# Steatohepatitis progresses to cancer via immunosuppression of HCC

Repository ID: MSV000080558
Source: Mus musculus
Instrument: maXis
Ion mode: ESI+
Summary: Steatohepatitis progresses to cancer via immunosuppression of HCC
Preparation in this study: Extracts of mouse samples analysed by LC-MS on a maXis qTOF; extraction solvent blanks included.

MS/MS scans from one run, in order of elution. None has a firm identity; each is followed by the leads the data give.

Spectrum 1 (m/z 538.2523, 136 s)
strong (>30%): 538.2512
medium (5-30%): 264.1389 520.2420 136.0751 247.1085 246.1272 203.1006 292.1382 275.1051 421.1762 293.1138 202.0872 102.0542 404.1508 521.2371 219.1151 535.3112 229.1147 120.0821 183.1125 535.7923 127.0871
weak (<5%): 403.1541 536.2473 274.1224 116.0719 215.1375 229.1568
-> Losses from the precursor: H2O to 520.2420. Fragments with one fitting formula: 127.0871 C6H11N2O+, 102.0542 C4H8NO2+.

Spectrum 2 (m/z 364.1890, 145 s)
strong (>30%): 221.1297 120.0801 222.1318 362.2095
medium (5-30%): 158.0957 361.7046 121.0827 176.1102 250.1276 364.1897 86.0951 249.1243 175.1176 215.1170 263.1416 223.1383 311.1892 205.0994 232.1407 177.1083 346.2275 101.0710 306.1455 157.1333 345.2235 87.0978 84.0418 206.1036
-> Best ion formula, uncertain: C15H30N3O5S+. This spectrum alone may not be enough to confirm it.
Annotated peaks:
  364.1897: C15H30N3O5S+ (precursor)
  263.1416: C11H23N2O3S+
  250.1276: C14H20NOS+
  249.1243: C13H17N2O3+
  223.1383: C13H21NS+•
  222.1318: C13H20NS+
  221.1297: C12H17N2O2+
  215.1170: C13H15N2O+
  206.1036: C8H16NO5+
  176.1102: C8H18NOS+
  158.0957: C11H12N+
  157.1333: C8H17N2O+
  120.0801: C8H10N+
  101.0710: C4H9N2O+

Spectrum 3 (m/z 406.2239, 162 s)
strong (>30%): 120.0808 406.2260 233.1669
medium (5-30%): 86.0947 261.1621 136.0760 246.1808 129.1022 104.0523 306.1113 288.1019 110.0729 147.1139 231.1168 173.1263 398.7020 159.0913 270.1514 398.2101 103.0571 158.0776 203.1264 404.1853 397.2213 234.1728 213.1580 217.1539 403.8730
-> Fragments with one fitting formula: 159.0913 C10H11N2+, 120.0808 C8H10N+.

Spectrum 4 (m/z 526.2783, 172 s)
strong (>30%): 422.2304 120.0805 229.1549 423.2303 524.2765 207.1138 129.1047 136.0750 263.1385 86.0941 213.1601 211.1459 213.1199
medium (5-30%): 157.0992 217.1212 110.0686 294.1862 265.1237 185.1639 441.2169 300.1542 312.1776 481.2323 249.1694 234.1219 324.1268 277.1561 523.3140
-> Fragments with one fitting formula: 120.0805 C8H10N+.

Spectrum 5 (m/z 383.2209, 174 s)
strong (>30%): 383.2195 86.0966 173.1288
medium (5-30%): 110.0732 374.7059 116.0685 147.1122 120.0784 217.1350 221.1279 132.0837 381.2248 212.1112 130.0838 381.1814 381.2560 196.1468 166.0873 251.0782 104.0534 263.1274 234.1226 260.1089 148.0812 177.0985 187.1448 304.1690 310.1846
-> Fragments with one fitting formula: 147.1122 C6H15N2O2+, 86.0966 C5H12N+.

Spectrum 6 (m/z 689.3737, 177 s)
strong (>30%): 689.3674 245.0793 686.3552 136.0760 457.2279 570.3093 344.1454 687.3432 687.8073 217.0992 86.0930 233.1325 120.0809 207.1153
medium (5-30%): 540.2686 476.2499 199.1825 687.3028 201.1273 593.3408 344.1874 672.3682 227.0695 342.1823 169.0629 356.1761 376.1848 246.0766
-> Ion C30H53N6O12+, likely [M+H]+ of C30H52N6O12; structure open. A better scan would help confirm this.
Annotated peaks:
  689.3674: C30H53N6O12+ (precursor)
  672.3682: C30H52N6O11+•
  593.3408: C26H49N4O11+
  476.2499: C22H38NO10+
  342.1823: C19H24N3O3+
  245.0793: C10H9N6O2+
  233.1325: C18H17+
  201.1273: C14H17O+
  169.0629: C10H7N3+•
  136.0760: C8H10NO+
  120.0809: C8H10N+

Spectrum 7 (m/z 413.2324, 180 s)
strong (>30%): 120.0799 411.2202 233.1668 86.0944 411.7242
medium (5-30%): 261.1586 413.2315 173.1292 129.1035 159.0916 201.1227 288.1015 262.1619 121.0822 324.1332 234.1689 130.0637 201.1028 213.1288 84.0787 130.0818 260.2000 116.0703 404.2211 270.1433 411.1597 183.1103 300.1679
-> Losses from the precursor: C6H12O6 to 233.1668. Fragments with one fitting formula: 159.0916 C10H11N2+, 116.0703 C5H10NO2+.

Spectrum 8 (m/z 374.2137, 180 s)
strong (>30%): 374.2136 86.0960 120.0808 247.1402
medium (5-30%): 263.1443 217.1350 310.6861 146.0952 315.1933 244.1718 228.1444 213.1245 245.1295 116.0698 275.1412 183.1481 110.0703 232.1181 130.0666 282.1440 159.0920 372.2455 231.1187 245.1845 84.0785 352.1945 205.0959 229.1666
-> Fragments with one fitting formula: 159.0920 C10H11N2+, 120.0808 C8H10N+, 116.0698 C5H10NO2+, 86.0960 C5H12N+.

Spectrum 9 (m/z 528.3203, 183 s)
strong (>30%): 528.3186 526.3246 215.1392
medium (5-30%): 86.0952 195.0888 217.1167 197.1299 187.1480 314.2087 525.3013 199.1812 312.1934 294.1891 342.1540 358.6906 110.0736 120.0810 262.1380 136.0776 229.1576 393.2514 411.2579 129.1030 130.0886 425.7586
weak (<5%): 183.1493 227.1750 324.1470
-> Fragments with one fitting formula: 129.1030 C6H13N2O+, 120.0810 C8H10N+.

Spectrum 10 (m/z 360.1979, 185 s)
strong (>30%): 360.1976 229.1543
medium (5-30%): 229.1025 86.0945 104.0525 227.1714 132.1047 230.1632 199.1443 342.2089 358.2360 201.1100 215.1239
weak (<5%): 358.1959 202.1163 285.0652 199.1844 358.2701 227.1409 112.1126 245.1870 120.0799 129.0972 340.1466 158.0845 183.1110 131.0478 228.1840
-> Best ion formula, uncertain: C16H30N3O4S+.
Chance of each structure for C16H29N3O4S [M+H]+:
  0.06 Met-Pro-Ile, CCC(C)C(NC(=O)C1CCCN1C(=O)C(N)CCSC)C(=O)O
  0.04 Met-Pro-Leu, CSCCC(N)C(=O)N1CCCC1C(=O)NC(CC(C)C)C(=O)O
  0.90 other
Annotated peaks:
  360.1976: C16H30N3O4S+ (precursor)
  245.1870: C12H25N2O3+
  229.1543: C11H21N2O3+
  199.1443: C10H19N2O2+
  120.0799: C8H10N+
  112.1126: C7H14N+
  104.0525: C4H10NS+

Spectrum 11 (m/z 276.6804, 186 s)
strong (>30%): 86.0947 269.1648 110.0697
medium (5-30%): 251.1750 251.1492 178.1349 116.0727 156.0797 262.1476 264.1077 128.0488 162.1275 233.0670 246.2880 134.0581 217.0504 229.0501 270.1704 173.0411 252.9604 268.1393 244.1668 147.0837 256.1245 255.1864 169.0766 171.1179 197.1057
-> Not annotated.

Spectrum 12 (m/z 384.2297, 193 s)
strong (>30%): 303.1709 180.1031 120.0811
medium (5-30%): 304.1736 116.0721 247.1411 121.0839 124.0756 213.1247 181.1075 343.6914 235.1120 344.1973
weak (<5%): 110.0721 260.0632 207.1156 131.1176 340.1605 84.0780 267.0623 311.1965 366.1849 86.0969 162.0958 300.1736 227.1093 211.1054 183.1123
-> Fragments with one fitting formula: 120.0811 C8H10N+. Candidate ion formulas, none certain: C22H30N3O3+ 0.44.

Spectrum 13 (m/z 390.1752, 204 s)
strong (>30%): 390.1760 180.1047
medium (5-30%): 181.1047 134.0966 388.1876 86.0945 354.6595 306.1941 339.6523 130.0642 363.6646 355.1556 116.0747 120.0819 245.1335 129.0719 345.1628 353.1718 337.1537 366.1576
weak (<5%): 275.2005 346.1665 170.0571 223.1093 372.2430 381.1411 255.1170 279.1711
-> Fragments with one fitting formula: 134.0966 C9H12N+, 120.0819 C8H10N+.

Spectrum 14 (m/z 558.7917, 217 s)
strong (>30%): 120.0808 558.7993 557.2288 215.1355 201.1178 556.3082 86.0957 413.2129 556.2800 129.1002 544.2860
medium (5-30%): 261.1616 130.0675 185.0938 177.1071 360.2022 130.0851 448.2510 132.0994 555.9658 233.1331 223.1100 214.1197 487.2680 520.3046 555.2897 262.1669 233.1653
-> Fragments with one fitting formula: 120.0808 C8H10N+, 86.0957 C5H12N+.

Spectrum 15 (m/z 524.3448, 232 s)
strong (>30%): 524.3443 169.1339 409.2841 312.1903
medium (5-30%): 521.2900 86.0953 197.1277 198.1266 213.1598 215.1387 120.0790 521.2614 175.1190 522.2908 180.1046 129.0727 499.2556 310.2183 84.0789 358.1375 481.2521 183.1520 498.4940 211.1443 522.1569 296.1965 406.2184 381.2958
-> Best ion formula, uncertain: C26H46N5O6+.
Chance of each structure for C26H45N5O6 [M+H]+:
  0.15 CC(C)CC(NC(=O)C(N)C(C)C)C(=O)N1CCCC1C(=O)NC(C(=O)N1CCCC1C(=O)O)C(C)C
  0.85 other
Annotated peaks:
  524.3443: C26H46N5O6+ (precursor)
  381.2958: C18H41N2O6+
  296.1965: C15H26N3O3+
  215.1387: C10H19N2O3+
  213.1598: C11H21N2O2+
  211.1443: C11H19N2O2+
  175.1190: C6H15N4O2+
  169.1339: C9H17N2O+
